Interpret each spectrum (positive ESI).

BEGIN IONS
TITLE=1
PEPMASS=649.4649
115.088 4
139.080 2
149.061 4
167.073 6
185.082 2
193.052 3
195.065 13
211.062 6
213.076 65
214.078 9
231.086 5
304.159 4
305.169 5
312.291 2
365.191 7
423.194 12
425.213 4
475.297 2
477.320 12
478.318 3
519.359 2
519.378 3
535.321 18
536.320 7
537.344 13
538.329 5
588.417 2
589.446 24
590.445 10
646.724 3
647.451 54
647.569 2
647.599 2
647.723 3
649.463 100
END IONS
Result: Precursor loses C2H4O2 to 589.446. Low-mass fragments fit 115.088 C5H11N2O+. Retention 560 s.

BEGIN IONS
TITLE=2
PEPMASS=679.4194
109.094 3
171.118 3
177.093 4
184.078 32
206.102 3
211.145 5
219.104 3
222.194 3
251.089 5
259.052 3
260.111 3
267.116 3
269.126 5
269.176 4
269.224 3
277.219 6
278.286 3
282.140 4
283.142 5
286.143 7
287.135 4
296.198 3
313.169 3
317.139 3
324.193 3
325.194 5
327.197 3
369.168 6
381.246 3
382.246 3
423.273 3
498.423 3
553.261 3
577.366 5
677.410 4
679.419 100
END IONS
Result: Ion formula probably C39H60NaO8+. This ion alone may not settle the call. (p = 0.76). Retention 448 s.
Assigned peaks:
  171.118: C13H15+
  177.093: C11H13O2+
  219.104: C13H15O3+
  251.089: C11H16NaO5+
  269.126: C10H21O8+
  277.219: C18H29O2+
  283.142: C11H23O8+
  286.143: C14H22O6+•
  381.246: C25H33O3+
  423.273: C22H40NaO6+
  679.419: C39H60NaO8+ (precursor)

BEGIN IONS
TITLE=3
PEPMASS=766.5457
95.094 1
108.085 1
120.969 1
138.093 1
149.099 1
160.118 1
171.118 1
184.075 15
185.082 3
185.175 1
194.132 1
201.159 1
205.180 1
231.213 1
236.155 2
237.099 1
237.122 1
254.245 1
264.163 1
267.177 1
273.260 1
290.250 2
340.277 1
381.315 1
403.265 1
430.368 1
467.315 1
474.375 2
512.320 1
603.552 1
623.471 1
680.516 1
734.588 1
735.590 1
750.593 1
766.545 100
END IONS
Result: Low-mass fragments fit 171.118 C13H15+. Retention 473 s.

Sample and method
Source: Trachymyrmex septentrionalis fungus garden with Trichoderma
Instrument: impact
Extract: dichloromethane-methanol 2:1
Material: fungus garden
Treatment: Trichoderma sp. JKS1879
Title: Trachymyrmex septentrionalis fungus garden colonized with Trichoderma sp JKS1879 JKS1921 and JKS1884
